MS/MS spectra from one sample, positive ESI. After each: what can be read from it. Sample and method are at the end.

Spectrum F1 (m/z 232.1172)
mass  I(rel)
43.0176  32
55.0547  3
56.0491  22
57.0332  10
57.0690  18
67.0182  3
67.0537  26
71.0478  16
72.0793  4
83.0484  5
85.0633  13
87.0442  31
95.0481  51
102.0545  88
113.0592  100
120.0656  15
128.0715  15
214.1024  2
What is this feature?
C10H18NO5+; most likely C10H17NO5 as [M+H]+. No structure assigned. Retention 2.1 min.
Possible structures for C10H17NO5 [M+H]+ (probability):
CC(=CC(=O)N(O)CCCC(=O)O)CCO (in silico): 18%
something else: 82%
Fragment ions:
43.0176 = C2H3O+
56.0491 = C3H6N+
57.0332 = C3H5O+
57.0690 = C4H9+
67.0537 = C5H7+
71.0478 = C4H7O+
83.0484 = C5H7O+
87.0442 = C4H7O2+
95.0481 = C6H7O+
102.0545 = C4H8NO2+
113.0592 = C6H9O2+
120.0656 = C4H10NO3+

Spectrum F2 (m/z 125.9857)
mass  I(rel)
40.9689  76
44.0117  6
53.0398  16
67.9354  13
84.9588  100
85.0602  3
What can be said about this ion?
Likely inorganic or metal-containing ion. Retention 2.2 min.

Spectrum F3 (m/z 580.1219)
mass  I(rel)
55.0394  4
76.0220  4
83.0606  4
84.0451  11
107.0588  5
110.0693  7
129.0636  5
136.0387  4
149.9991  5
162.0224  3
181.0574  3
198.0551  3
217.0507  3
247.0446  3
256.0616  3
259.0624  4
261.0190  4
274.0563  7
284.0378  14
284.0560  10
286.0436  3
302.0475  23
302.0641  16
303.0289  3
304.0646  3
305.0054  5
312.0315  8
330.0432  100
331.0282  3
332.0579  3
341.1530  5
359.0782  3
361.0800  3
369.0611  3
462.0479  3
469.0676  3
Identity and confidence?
Ion formula probably C24H26N3O12S+. Retention 2.5 min.
Fragment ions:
84.0451 = C4H6NO+
136.0387 = C7H6NO2+
259.0624 = C11H15O5S+
274.0563 = C10H12NO8+

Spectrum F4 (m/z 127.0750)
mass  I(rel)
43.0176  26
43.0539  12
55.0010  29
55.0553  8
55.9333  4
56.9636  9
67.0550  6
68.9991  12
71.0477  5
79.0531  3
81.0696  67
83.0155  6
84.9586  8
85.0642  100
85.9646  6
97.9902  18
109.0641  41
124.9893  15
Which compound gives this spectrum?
C7H11O2+; most likely C7H10O2 as [M+H]+. No structure assigned. A better scan would help confirm this. Retention 2.6 min.
Fragment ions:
43.0176 = C2H3O+ loss of C5H8O
43.0539 = C3H7+ loss of C4H4O2
67.0550 = C5H7+ loss of C2H4O2
81.0696 = C6H9+ loss of CH2O2
85.0642 = C5H9O+ loss of C2H2O
109.0641 = C7H9O+ loss of H2O

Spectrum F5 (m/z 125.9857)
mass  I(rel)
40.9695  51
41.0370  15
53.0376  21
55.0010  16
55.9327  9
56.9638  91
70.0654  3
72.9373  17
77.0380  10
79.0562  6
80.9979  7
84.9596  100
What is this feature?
Likely inorganic or metal-containing ion. Retention 2.8 min.

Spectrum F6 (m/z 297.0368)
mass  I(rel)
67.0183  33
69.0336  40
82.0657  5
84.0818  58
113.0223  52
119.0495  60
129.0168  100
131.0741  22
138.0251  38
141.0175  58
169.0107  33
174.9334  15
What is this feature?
Fragments with one fitting formula: 113.0223 C5H5O3+, 69.0336 C4H5O+, 67.0183 C4H3O+. Retention 3.3 min.

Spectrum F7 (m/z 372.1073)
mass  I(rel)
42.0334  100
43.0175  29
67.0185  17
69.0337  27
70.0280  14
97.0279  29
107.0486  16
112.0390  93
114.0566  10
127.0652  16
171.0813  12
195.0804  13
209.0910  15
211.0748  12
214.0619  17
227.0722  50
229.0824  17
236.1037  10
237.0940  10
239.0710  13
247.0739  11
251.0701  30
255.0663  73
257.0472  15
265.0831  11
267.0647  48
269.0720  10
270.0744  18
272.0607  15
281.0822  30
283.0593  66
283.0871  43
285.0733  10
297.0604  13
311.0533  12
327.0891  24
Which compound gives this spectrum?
Ion formula probably C19H18NO7+. Retention 3.6 min.
Fragment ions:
42.0334 = C2H4N+
43.0175 = C2H3O+
67.0185 = C4H3O+
69.0337 = C4H5O+
70.0280 = C3H4NO+
97.0279 = C5H5O2+
107.0486 = C7H7O+
112.0390 = C5H6NO2+
195.0804 = C14H11O+
211.0748 = C14H11O2+
214.0619 = C13H10O3+•
227.0722 = C17H9N+•
239.0710 = C15H11O3+
247.0739 = C17H11O2+
251.0701 = C16H11O3+
267.0647 = C16H11O4+
270.0744 = C15H12NO4+
283.0593 = C16H11O5+ loss of C3H7NO2
285.0733 = C16H13O5+ loss of C3H5NO2
297.0604 = C16H11NO5+•
311.0533 = C17H11O6+ loss of C2H7NO

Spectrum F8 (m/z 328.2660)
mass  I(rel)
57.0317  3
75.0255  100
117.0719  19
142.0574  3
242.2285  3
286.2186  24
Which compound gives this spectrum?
Mass differences fit C3H6 to 286.2186. Ranked ion formulas (unconfirmed): C19H38NOS+ (51% of fragment height). Retention 3.6 min.

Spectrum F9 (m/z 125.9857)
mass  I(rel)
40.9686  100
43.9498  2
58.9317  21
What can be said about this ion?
Likely inorganic or metal-containing ion. A better scan would help confirm this. Retention 3.6 min.

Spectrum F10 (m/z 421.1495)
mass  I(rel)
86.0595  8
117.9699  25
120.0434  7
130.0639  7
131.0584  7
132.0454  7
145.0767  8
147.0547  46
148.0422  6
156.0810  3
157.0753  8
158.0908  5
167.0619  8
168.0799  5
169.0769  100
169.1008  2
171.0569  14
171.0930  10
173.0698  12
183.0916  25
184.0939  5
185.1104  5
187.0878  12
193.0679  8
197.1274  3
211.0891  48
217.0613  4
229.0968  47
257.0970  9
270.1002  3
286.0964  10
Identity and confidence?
Ion formula C22H21N4O5+; adduct and structure open. Retention 3.7 min.

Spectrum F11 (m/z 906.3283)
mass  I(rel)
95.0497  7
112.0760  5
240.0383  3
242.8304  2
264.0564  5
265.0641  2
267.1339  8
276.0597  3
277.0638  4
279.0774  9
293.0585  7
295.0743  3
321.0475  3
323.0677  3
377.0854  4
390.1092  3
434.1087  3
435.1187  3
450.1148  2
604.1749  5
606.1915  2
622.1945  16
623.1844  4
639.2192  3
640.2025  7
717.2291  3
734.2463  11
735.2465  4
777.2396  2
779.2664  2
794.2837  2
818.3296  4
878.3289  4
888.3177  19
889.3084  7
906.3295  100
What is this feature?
Mass differences fit H2O to 888.3177. Fragments with one fitting formula: 112.0760 C6H10NO+, 95.0497 C6H7O+. Retention 3.8 min.

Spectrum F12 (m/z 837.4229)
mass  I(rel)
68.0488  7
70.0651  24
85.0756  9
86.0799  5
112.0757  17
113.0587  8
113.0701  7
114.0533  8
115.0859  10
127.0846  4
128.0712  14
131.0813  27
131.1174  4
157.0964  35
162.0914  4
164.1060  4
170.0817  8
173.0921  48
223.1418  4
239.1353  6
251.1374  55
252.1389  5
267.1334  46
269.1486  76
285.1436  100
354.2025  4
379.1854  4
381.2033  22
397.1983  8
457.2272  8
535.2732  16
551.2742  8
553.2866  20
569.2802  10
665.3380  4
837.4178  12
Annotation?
Fragments with one fitting formula: 128.0712 C6H10NO2+, 115.0859 C5H11N2O+, 113.0701 C5H9N2O+, 112.0757 C6H10NO+, 85.0756 C4H9N2+, 70.0651 C4H8N+, 68.0488 C4H6N+. Retention 3.8 min.

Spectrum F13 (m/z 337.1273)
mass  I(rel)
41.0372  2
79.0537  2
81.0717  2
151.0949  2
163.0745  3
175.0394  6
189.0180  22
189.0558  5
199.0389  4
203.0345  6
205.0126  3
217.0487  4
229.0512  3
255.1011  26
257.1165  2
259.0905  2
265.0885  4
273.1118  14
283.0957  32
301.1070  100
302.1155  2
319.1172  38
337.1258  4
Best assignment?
C17H21O7+; most likely C17H20O7 as [M+H]+. No structure assigned. Retention 3.9 min.
Fragment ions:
175.0394 = C10H7O3+
203.0345 = C11H7O4+
255.1011 = C16H15O3+ loss of CH6O4
273.1118 = C16H17O4+ loss of CH2O2 + H2O
283.0957 = C17H15O4+ loss of 3 H2O
301.1070 = C17H17O5+ loss of 2 H2O
319.1172 = C17H19O6+ loss of H2O
337.1258 = C17H21O7+ precursor

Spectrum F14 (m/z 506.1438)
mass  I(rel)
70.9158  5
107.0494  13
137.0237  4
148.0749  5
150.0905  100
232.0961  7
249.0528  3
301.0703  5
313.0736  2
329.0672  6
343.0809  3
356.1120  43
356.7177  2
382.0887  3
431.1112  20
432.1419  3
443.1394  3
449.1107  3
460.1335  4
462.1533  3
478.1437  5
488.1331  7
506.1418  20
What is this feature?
Ion formula probably C27H24NO9+. Retention 4.1 min.
Fragment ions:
107.0494 = C7H7O+
148.0749 = C9H10NO+
150.0905 = C9H12NO+
232.0961 = C13H14NO3+
301.0703 = C16H13O6+
356.1120 = C19H18NO6+
431.1112 = C25H19O7+ loss of C2H5NO2
488.1331 = C27H22NO8+ loss of H2O
506.1418 = C27H24NO9+ precursor

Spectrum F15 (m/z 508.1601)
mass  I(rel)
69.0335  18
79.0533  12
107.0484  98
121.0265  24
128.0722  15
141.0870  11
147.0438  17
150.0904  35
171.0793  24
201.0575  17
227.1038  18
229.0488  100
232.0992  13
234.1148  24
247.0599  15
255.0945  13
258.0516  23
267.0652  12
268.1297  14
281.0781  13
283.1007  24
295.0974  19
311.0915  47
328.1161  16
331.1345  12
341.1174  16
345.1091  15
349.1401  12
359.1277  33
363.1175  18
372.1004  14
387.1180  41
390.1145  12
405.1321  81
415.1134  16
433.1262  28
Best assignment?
Ion formula probably C27H26NO9+. Retention 4.1 min.
Fragment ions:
69.0335 = C4H5O+
79.0533 = C6H7+
107.0484 = C7H7O+
147.0438 = C9H7O2+
150.0904 = C9H12NO+
171.0793 = C12H11O+
229.0488 = C13H9O4+
247.0599 = C13H11O5+
258.0516 = C14H10O5+•
267.0652 = C16H11O4+
281.0781 = C17H13O4+
295.0974 = C18H15O4+
311.0915 = C18H15O5+
328.1161 = C18H18NO5+
331.1345 = C25H17N+•
341.1174 = C23H17O3+
345.1091 = C22H17O4+
349.1401 = C22H21O4+
359.1277 = C23H19O4+
372.1004 = C26H14NO2+
405.1321 = C24H21O6+
433.1262 = C25H21O7+ loss of C2H5NO2

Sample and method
Sample origin: Penicillium atrosanguineum
Acquired on: 6545 Q-TOF LC/MS
Study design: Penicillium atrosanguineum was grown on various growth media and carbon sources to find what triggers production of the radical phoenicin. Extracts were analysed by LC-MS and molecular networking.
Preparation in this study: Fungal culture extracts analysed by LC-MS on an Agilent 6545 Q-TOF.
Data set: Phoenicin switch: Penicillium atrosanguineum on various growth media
